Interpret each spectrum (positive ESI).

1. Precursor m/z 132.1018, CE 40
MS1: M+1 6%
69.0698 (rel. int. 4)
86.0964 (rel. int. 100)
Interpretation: C6H14NO2+; most likely C6H13NO2 as [M+H]+. No structure assigned. Class: Carboxylic acids and derivatives. tR 1440 s.
Candidates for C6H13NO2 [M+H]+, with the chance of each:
Leucine, CC(C)CC(N)C(=O)O 36%
Isoleucine, CCC(C)C(N)C(=O)O 9%
Norleucine, CCCCC(N)C(=O)O 3%
something else 52%
Peak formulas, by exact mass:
86.0964 = C5H12N+ loss of CH2O2
69.0698 = C5H9+ loss of CH5NO2

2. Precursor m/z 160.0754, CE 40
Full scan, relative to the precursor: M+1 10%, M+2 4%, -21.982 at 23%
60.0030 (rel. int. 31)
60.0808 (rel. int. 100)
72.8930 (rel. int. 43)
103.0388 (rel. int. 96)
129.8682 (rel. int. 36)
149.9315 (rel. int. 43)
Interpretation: Tentative composition C10H10NO+. Much of the strong signal is not assigned to this ion. tR 1426 s.

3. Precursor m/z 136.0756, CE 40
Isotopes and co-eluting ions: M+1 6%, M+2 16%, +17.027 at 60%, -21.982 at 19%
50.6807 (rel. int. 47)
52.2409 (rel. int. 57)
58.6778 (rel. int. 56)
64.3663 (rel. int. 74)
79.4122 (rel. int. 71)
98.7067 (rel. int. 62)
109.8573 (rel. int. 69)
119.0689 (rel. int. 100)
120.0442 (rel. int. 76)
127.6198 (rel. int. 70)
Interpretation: Tentative composition C8H10NO+. Much of the strong signal is not assigned to this ion. tR 1431 s.

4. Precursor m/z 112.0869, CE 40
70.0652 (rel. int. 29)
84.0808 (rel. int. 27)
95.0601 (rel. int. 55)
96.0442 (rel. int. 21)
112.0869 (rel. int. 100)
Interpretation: C5H10N3+; most likely C5H9N3 as [M+H]+. No structure assigned. The spectrum may be mixed. tR 1442 s.
Candidates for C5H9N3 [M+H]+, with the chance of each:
2,5-dihydropyrrole-1-carboximidamide, N=C(N)N1CC=CC1 7%
Histamine, NCCc1c[nH]cn1 7%
something else 86%
Peak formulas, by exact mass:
112.0869 = precursor
95.0601 = C5H7N2+ loss of NH3
70.0652 = C4H8N+ loss of CH2N2

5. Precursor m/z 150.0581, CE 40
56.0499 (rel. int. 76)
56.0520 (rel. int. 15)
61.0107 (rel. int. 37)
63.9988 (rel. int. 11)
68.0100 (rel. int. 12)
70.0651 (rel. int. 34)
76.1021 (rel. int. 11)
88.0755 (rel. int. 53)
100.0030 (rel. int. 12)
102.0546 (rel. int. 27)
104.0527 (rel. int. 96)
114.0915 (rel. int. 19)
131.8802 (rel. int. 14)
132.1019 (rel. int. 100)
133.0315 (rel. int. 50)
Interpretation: Ion formula C5H12NO2S+; adduct and structure open. The spectrum may be mixed. tR 1437 s.
Peak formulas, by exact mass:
133.0315 = C5H9O2S+ loss of NH3
104.0527 = C4H10NS+ loss of CH2O2
102.0546 = C4H8NO2+ loss of CH4S
88.0755 = C4H10NO+ loss of CH2OS
70.0651 = C4H8N+ loss of CH4O2S
61.0107 = C2H5S+ loss of C3H7NO2
56.0499 = C3H6N+ loss of C2H6O2S

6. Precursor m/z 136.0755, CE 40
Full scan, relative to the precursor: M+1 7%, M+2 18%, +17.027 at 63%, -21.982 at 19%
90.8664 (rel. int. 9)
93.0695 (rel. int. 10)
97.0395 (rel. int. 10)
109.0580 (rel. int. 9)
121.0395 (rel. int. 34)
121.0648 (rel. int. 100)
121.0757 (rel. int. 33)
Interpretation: Tentative composition C8H10NO+. tR 1429 s.

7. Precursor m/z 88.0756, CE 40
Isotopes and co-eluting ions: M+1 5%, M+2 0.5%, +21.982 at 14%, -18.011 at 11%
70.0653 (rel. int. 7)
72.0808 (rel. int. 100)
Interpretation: Ion formula C4H10NO+; adduct and structure open. Possibly formed in the source. tR 1433 s.

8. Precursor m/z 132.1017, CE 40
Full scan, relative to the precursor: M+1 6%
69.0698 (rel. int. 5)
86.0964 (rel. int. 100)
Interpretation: [M+H]+ of C6H13NO2; a weak lead is Isoleucine, CCC(C)C(N)C(=O)O or something close to it. Class: Carboxylic acids and derivatives. tR 1427 s.
Candidates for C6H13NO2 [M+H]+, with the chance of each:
Isoleucine, CCC(C)C(N)C(=O)O 26%
Leucine, CC(C)CC(N)C(=O)O 9%
Norleucine, CCCCC(N)C(=O)O 3%
something else 62%
Peak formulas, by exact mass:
86.0964 = C5H12N+ loss of CH2O2
69.0698 = C5H9+ loss of CH5NO2

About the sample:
Organism or sample type: Mus musculus
Acquired on: Thermo Q Exactive Orbitrap
Preparation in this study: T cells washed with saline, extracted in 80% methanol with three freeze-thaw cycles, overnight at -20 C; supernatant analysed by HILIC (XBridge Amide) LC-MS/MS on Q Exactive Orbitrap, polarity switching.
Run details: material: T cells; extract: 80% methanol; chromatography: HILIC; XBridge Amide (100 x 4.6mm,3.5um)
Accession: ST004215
